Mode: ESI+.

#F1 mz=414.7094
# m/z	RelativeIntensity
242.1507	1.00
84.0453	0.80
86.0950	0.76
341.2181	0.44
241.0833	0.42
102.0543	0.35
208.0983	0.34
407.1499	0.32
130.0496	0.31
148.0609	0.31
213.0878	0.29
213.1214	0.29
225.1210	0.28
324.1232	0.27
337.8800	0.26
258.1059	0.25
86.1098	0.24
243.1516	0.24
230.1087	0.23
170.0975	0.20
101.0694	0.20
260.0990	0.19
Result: Fragments with one fitting formula: 170.0975 C12H12N+, 130.0496 C5H8NO3+, 102.0543 C4H8NO2+, 86.0950 C5H12N+, 84.0453 C4H6NO+. Formula: undetermined. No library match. RT = 188 s

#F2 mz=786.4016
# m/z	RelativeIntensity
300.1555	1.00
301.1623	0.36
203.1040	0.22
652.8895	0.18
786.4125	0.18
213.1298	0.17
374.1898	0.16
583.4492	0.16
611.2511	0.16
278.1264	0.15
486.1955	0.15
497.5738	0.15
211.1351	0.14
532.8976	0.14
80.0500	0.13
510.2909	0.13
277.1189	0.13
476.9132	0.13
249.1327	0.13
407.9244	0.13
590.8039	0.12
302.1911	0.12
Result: Fragments with one fitting formula: 80.0500 C5H6N+. Formula: undetermined. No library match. RT = 220 s

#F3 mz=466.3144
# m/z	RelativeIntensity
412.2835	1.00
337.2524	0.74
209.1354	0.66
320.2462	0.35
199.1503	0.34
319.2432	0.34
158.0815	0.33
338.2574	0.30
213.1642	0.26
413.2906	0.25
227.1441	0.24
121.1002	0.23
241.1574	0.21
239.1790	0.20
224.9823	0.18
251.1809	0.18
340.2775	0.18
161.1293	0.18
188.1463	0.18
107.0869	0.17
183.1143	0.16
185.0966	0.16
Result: [M+H]+ of C26H43NO6, probably glycocholic acid, CC(CCC(=O)NCC(=O)O)C1CCC2C3C(O)CC4CC(O)CCC4(C)C3CC(O)C12C. Likely class: Steroids and steroid derivatives. Estimated probability 0.77. RT = 302 s.
Peaks: 413.2906: C23H41O6+ loss of C3H3N; 412.2835: C26H38NO3+ loss of 3 H2O; 340.2775: C24H36O+•; 337.2524: C24H33O+; 319.2432: C24H31+; 251.1809: C19H23+; 241.1574: C17H21O+; 239.1790: C18H23+; 227.1441: C16H19O+; 213.1642: C16H21+; 185.0966: C13H13O+; 158.0815: C7H12NO3+ (piece *C(C)CCC(=O)NCC(=O)O); 121.1002: C9H13+
Chance of each structure for C26H43NO6 [M+H]+: glycocholic acid, CC(CCC(=O)NCC(=O)O)C1CCC2C3C(O)CC4CC(O)CCC4(C)C3CC(O)C12C 77%; CC(CCC(=O)NCC(=O)O)C1CCC2C3(O)CCC4CC(O)CCC4(C)C3CC(O)C12C 8%; other 15%

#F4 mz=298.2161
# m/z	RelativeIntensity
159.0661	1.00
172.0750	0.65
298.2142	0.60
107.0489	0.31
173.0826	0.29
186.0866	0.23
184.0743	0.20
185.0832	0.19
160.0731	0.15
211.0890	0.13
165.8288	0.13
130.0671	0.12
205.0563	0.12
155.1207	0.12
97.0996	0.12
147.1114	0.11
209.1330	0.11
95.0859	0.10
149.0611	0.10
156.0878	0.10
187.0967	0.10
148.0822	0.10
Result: C20H28NO+; most likely C20H27NO as [M+H]+. No structure assigned. RT = 397 s

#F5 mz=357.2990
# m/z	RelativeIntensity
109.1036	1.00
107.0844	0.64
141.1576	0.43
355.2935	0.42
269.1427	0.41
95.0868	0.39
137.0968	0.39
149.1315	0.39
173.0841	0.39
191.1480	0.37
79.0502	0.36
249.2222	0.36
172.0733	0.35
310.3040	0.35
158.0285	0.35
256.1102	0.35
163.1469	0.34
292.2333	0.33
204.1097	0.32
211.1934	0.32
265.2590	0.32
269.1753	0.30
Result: Tentative composition C21H41O4+. RT = 523 s

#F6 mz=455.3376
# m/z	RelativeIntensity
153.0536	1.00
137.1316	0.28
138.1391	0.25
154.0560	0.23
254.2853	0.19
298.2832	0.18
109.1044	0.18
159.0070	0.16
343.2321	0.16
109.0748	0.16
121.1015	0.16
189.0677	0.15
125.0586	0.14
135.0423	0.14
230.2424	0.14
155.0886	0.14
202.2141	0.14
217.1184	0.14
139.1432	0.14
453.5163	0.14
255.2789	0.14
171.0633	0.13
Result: Fragments with one fitting formula: 121.1015 C9H13+. Formula: undetermined. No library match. RT = 594 s

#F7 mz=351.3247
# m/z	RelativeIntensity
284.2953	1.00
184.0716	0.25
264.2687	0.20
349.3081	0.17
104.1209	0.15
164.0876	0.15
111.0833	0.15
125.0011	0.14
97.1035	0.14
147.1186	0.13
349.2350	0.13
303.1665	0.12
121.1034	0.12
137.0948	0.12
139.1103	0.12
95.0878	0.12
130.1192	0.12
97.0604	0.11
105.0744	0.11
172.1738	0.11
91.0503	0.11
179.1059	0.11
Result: Formula: undetermined. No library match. RT = 631 s

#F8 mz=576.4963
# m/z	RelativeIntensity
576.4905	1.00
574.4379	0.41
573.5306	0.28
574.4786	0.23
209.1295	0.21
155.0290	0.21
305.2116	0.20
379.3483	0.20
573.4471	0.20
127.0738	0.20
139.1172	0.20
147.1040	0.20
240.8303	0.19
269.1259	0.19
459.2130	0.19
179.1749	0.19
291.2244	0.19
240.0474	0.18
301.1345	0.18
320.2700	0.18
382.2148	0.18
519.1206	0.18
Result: Tentative composition C34H67NNaO4+. Another ion of the same compound would help confirm this. Much of the strong signal is not assigned to this ion. RT = 743 s

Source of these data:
Source: Pseudomonas aeruginosa
MS platform: maXis
Treatment: bicarbonate
Strain: PA14
Project: Bicarbonate and Pseudomonas 3D
Accession: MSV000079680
